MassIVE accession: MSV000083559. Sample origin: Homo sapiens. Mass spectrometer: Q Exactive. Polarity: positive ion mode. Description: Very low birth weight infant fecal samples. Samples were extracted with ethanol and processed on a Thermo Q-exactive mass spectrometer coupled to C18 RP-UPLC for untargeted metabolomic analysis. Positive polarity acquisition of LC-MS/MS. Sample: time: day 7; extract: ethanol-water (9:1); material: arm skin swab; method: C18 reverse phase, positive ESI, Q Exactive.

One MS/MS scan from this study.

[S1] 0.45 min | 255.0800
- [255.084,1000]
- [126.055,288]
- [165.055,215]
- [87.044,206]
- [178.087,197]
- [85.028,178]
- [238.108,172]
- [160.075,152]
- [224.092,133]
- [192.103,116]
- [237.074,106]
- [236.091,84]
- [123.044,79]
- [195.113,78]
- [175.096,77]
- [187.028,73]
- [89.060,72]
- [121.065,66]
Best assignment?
Tentative formulas, best first: C11H15N2O3S+, score 0.35. Small ions: 89.060 C4H9O2+, 87.044 C4H7O2+, 85.028 C4H5O2+.
